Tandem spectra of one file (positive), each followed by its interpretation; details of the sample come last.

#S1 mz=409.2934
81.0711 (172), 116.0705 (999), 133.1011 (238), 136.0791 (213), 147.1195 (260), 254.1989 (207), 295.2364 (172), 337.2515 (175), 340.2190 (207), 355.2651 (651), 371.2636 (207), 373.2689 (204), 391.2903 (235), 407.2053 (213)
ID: Tentative composition C24H41O5+. Much of the strong signal is not assigned to this ion. It comes off at 246 s.

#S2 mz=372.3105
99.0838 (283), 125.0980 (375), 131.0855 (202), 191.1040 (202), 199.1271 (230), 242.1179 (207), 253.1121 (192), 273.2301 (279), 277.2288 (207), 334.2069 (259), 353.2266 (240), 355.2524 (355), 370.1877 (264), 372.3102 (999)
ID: Tentative composition C21H42NO4+. Much of the strong signal is not assigned to this ion. It comes off at 247 s.

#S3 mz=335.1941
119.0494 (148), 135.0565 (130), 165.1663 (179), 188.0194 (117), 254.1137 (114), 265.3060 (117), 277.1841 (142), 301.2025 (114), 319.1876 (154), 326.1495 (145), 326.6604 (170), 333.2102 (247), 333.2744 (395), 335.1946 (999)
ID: Tentative composition C16H28N2NaO4+. Another ion of the same compound would help confirm this. Much of the strong signal is not assigned to this ion. It comes off at 250 s.

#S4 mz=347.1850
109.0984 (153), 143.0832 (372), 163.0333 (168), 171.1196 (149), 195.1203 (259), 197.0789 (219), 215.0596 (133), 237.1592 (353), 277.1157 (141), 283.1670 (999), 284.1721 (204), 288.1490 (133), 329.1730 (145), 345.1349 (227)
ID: Ion formula C20H27O5+; adduct and structure open. Much of the strong signal is not assigned to this ion. It comes off at 259 s.

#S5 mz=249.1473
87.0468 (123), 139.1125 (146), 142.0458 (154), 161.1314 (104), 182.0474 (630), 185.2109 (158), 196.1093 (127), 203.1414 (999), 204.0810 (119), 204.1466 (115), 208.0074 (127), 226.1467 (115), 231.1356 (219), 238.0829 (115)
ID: Tentative composition C15H21O3+. Much of the strong signal is not assigned to this ion. It comes off at 272 s.

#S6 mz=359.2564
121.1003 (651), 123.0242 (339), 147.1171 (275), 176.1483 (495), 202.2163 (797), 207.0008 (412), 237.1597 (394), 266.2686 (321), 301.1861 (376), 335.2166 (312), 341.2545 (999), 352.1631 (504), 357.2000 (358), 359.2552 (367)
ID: Ion formula C23H35O3+; adduct and structure open. This scan alone may not settle the call. It comes off at 274 s.

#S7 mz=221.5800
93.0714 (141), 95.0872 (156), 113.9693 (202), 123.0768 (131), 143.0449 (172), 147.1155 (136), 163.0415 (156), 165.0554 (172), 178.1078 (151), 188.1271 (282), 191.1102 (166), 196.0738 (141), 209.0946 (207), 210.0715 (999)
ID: Formula: undetermined. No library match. It comes off at 280 s.

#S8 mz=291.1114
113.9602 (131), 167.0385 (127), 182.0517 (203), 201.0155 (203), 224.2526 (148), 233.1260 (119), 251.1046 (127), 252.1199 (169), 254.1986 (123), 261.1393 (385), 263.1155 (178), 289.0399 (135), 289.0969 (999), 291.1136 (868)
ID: Tentative composition C18H15N2O2+. This scan alone may not settle the call. It comes off at 285 s.

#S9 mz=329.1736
133.1012 (57, C10H13+), 169.0992 (66), 181.0993 (249), 183.1145 (74), 189.0900 (66, C12H13O2+), 195.1151 (78), 227.1069 (145, C15H15O2+), 237.1629 (283, C18H21+), 251.1898 (54), 265.2462 (65), 283.1679 (999, C19H23O2+), 284.1729 (90), 285.1737 (75), 329.1721 (262, C20H25O4+ (precursor))
ID: Likely formula C20H24O4 ([M+H]+, ion C20H25O4+). (p = 0.81). It comes off at 291 s.

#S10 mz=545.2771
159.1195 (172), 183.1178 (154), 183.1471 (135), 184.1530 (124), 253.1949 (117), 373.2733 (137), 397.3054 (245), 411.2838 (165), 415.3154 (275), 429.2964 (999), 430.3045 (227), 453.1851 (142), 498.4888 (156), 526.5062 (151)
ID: Tentative composition C27H45O9S+. This scan alone may not settle the call. Much of the strong signal is not assigned to this ion. It comes off at 295 s.

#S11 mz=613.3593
120.0815 (92), 180.1017 (999, C10H14NO2+), 181.1039 (140), 238.1004 (70), 305.1860 (159, C17H25N2O3+), 471.2834 (86, C27H39N2O5+), 527.1890 (77), 551.2224 (63), 552.2499 (92), 569.2392 (231), 570.2562 (87), 588.2677 (72), 611.3421 (91), 613.3550 (200, C33H49N4O7+ (precursor))
ID: Tentative composition C33H49N4O7+. (p = 0.58). It comes off at 296 s.

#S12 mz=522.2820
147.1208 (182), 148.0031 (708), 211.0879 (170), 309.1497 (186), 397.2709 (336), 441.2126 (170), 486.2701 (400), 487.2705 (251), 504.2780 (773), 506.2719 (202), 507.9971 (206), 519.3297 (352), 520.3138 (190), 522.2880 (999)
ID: Tentative composition C26H45NNaO6S+. This scan alone may not settle the call. It comes off at 323 s.

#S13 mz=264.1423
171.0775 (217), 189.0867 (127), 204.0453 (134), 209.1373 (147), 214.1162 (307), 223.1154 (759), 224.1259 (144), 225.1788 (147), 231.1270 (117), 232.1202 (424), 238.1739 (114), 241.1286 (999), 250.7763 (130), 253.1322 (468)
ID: Formula: undetermined. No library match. It comes off at 329 s.

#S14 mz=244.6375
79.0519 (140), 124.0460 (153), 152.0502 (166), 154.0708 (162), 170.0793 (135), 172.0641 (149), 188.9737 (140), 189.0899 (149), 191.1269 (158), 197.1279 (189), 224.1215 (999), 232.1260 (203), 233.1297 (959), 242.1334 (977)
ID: Formula: undetermined. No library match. It comes off at 341 s.

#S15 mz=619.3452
148.0731 (113, C7H11NNaO+), 156.9919 (43), 180.0988 (69, C8H15NNaO2+), 202.0818 (461, C7H12N3O4+), 203.0875 (146), 242.0684 (59, C14H9N3Na+), 246.9137 (41), 315.1675 (858, C16H24N2NaO3+), 316.1693 (139), 327.1674 (300), 328.1720 (195, C14H27NNaO6+), 341.2477 (38, C23H33O2+), 590.3311 (39), 619.3464 (999, C33H48N4NaO6+ (precursor))
ID: [M+Na]+ of C33H48N4O6, probably Stercobilinogen, CCC1C(=O)NC(Cc2[nH]c(Cc3[nH]c(CC4NC(=O)C(C)C4CC)c(C)c3CCC(=O)O)c(CCC(=O)O)c2C)C1C. (p = 0.73). It comes off at 357 s.
Ranked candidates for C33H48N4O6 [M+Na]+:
  Stercobilinogen, CCC1C(=O)NC(Cc2[nH]c(Cc3[nH]c(CC4NC(=O)C(C)C4CC)c(C)c3CCC(=O)O)c(CCC(=O)O)c2C)C1C: 0.73
  not listed: 0.27

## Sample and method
Organism or sample type: Mus musculus
Acquired on: maXis
Preparation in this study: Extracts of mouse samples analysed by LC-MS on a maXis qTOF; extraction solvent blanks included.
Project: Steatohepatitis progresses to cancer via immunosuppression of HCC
Keywords: HCC, NAFLD, NASH
